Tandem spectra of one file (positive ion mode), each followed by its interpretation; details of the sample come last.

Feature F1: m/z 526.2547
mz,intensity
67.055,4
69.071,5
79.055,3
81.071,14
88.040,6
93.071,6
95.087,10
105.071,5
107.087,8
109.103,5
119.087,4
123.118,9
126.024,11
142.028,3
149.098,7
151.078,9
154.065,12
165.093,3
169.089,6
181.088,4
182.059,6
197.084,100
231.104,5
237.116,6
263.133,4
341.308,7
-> Small ions: 95.087 C7H11+, 93.071 C7H9+, 88.040 C3H6NO2+, 81.071 C6H9+, 69.071 C5H9+. Formula: undetermined. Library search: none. tR 406 s.

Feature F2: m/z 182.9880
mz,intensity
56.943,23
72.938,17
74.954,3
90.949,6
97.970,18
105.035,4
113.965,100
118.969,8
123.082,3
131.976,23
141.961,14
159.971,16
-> Reads as inorganic or metal-containing ion. tR 400 s.

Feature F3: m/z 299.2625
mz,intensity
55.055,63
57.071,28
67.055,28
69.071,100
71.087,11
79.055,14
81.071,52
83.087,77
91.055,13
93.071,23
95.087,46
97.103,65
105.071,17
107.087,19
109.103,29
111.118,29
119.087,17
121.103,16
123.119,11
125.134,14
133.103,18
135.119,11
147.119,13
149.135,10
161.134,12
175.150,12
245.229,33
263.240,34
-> Neutral losses: 2 H2O to 263.240, 3 H2O to 245.229. Small ions: 97.103 C7H13+, 95.087 C7H11+, 93.071 C7H9+, 91.055 C7H7+, 83.087 C6H11+, 81.071 C6H9+, 79.055 C6H7+, 71.087 C5H11+, 69.071 C5H9+, 67.055 C5H7+, 57.071 C4H9+, 55.055 C4H7+. Formula: undetermined. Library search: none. tR 393 s.

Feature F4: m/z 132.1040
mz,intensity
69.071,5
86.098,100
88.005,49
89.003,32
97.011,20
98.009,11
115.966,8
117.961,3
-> Neutral losses: CH2O2 to 86.098. Small ions: 86.098 C5H12N+. Possible markers: 86.098 (leucine or isoleucine immonium). Formula: undetermined. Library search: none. tR 388 s.

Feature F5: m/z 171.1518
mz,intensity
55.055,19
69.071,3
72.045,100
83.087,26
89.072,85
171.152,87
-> Small ions: 89.072 C3H9N2O+, 83.087 C6H11+, 72.045 C3H6NO+, 55.055 C4H7+. Formula: undetermined. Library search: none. tR 398 s.

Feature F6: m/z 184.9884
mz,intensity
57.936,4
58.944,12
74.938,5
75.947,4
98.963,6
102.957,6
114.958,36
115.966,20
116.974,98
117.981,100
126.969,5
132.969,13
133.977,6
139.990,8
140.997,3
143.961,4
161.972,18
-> Reads as inorganic or metal-containing ion. tR 390 s.

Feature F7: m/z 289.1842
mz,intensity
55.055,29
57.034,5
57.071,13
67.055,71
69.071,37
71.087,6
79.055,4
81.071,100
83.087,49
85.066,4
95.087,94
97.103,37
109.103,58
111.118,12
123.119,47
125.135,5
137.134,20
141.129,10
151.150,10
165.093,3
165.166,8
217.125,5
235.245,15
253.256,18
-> Ranked ion formulas (unconfirmed): C15H29O3S+, score 0.53. If C15H29O3S+: fragment formulas: 217.125 C11H21O2S+, 97.103 C7H13+, 95.087 C7H11+, 83.087 C6H11+, 81.071 C6H9+, 71.087 C5H11+, 69.071 C5H9+, 67.055 C5H7+, 57.071 C4H9+, 57.034 C3H5O+, 55.055 C4H7+. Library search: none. tR 388 s.

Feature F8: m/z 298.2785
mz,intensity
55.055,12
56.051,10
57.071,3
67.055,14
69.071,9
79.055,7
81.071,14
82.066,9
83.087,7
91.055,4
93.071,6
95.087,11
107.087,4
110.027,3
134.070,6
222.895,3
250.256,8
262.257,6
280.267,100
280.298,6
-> Neutral losses: H2O to 280.267. Small ions: 95.087 C7H11+, 83.087 C6H11+, 82.066 C5H8N+, 81.071 C6H9+, 79.055 C6H7+, 69.071 C5H9+, 67.055 C5H7+, 56.051 C3H6N+, 55.055 C4H7+. Formula: undetermined. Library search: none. tR 391 s.

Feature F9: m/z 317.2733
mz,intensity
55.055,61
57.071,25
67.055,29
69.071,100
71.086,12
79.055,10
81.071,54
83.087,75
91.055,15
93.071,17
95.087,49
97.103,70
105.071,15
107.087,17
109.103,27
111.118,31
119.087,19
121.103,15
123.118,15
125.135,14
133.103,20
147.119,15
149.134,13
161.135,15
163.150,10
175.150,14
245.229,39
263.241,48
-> Neutral losses: 3 H2O to 263.241. Small ions: 97.103 C7H13+, 95.087 C7H11+, 93.071 C7H9+, 91.055 C7H7+, 83.087 C6H11+, 81.071 C6H9+, 79.055 C6H7+, 71.086 C5H11+, 69.071 C5H9+, 67.055 C5H7+, 57.071 C4H9+, 55.055 C4H7+. Possible markers: 91.055 (benzyl or tropylium). Formula: undetermined. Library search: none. tR 393 s.

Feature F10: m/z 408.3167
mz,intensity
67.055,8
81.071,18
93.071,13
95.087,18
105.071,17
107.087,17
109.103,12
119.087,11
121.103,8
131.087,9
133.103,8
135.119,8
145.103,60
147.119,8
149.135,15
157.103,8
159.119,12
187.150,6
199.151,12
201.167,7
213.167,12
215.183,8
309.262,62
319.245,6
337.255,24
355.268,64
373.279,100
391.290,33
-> Neutral losses: NH3 to 391.290, H2O + NH3 to 373.279. Small ions: 107.087 C8H11+, 93.071 C7H9+, 81.071 C6H9+, 67.055 C5H7+. Ranked ion formulas (unconfirmed): C21H46NO4S+, score 0.10. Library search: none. tR 395 s.

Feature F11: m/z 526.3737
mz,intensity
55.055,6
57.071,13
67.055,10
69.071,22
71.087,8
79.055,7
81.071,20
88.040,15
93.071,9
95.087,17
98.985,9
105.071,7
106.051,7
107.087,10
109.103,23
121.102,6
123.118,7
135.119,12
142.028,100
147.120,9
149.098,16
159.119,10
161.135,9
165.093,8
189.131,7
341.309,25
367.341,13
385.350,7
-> Small ions: 123.118 C9H15+, 121.102 C9H13+, 95.087 C7H11+, 93.071 C7H9+, 88.040 C3H6NO2+, 81.071 C6H9+, 79.055 C6H7+, 71.087 C5H11+, 69.071 C5H9+, 67.055 C5H7+, 57.071 C4H9+, 55.055 C4H7+. Formula: undetermined. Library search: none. tR 399 s.

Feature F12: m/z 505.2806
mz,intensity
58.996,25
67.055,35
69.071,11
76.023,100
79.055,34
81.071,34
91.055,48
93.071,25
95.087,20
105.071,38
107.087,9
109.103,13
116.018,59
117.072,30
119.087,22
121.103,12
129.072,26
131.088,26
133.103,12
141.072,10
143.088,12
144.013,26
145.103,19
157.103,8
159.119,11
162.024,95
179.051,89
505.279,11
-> Small ions: 95.087 C7H11+, 93.071 C7H9+, 91.055 C7H7+, 81.071 C6H9+, 79.055 C6H7+, 69.071 C5H9+, 67.055 C5H7+. Possible markers: 91.055 (benzyl or tropylium). Formula: undetermined. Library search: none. tR 390 s.

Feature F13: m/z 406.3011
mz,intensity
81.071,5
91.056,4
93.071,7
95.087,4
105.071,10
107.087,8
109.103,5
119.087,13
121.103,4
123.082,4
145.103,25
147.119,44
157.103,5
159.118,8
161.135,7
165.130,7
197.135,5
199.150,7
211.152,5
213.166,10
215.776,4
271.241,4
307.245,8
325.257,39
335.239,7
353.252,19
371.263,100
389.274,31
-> Neutral losses: NH3 to 389.274, H2O + NH3 to 371.263. Small ions: 93.071 C7H9+. Formula: undetermined. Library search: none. tR 398 s.

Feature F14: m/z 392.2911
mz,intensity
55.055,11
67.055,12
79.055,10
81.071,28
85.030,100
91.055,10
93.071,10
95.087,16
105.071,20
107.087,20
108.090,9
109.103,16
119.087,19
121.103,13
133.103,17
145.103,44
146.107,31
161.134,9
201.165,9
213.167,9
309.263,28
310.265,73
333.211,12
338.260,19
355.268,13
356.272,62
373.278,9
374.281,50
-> Likely 12-Ketolithocholic acid, CC(CCC(=O)O)C1CCC2C3CCC4CC(O)CCC4(C)C3CC(=O)C12C or a close isomer (C24H38O4, [M+H]+). Likely class: Steroids and steroid derivatives. The selected precursor is its M+1 isotope peak. tR 395 s.

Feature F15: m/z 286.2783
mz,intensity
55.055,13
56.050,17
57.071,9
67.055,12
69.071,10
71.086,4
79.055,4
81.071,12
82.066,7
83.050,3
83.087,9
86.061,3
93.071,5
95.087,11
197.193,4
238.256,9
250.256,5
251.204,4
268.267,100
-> Neutral losses: H2O to 268.267. Small ions: 83.087 C6H11+, 82.066 C5H8N+, 81.071 C6H9+, 69.071 C5H9+, 67.055 C5H7+, 57.071 C4H9+, 56.050 C3H6N+, 55.055 C4H7+. Formula: undetermined. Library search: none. tR 396 s.

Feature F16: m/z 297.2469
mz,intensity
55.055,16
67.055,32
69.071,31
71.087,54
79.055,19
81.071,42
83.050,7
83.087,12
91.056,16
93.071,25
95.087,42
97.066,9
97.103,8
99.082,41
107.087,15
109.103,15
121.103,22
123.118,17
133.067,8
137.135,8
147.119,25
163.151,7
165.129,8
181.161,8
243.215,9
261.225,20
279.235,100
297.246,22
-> Neutral losses: H2O to 279.235, 2 H2O to 261.225. Small ions: 95.087 C7H11+, 93.071 C7H9+, 83.087 C6H11+, 83.050 C5H7O+, 81.071 C6H9+, 79.055 C6H7+, 71.087 C5H11+, 69.071 C5H9+, 67.055 C5H7+, 55.055 C4H7+. Formula: undetermined. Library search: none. tR 406 s.

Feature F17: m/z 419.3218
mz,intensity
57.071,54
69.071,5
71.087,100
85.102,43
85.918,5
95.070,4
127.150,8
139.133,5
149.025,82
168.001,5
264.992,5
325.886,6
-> Small ions: 85.102 C6H13+, 71.087 C5H11+, 57.071 C4H9+. Formula: undetermined. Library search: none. tR 392 s.

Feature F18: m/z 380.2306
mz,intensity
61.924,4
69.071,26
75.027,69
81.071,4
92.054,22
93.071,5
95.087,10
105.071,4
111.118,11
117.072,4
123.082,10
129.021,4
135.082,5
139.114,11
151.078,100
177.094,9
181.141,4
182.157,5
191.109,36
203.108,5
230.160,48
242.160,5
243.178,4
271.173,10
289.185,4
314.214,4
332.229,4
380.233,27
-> Small ions: 111.118 C8H15+, 95.087 C7H11+, 69.071 C5H9+. Formula: undetermined. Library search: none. tR 390 s.

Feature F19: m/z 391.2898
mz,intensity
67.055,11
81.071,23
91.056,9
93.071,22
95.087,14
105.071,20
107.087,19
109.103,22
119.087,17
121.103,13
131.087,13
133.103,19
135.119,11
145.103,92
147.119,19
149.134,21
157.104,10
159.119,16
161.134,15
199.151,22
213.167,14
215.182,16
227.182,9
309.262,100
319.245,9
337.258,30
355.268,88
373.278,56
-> Neutral losses: H2O to 373.278, 2 H2O to 355.268, 3 H2O to 337.258. Small ions: 109.103 C8H13+, 105.071 C8H9+, 95.087 C7H11+, 93.071 C7H9+, 81.071 C6H9+, 67.055 C5H7+. Ranked ion formulas (unconfirmed): C21H43O4S+, score 0.20. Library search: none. tR 394 s.

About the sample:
Source: Mus musculus
Instrument: Q Exactive
Study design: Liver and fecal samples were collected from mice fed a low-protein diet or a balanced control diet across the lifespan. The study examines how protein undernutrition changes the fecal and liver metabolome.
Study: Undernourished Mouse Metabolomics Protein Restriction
